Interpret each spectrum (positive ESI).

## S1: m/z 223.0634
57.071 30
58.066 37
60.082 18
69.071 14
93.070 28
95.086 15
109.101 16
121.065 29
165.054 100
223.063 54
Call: Fragments with one fitting formula: 121.065 C8H9O+, 95.086 C7H11+, 93.070 C7H9+, 69.071 C5H9+. RT = 9.5 min CE 30.

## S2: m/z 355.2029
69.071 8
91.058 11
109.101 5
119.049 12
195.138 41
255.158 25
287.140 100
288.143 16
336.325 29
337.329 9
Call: Losses from the precursor: C5H8 to 287.140. Fragments with one fitting formula: 69.071 C5H9+. RT = 9.5 min CE 30.

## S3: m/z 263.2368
57.071 37 C4H9+
67.055 31 C5H7+
69.071 36 C5H9+
81.070 68 C6H9+
95.086 78 C7H11+
109.101 59 C8H13+
121.101 33 C9H13+
123.117 42
245.226 73
263.236 100 precursor
Call: Ion formula C18H31O+; adduct and structure open. Class: Fatty Acyls. RT = 9.6 min CE 30.

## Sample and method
Source: Cricetulus griseus
Instrument: Thermo Q Exactive Orbitrap
Material: Golgi membrane from CHO cells
Extract: acidified chloroform/methanol (1:2)
Sample: chromatography: Reversed phase; ACQUITY BEH C8 column (2.1 × 100 mm, 1.7 µm); Golgi membrane sample
Title: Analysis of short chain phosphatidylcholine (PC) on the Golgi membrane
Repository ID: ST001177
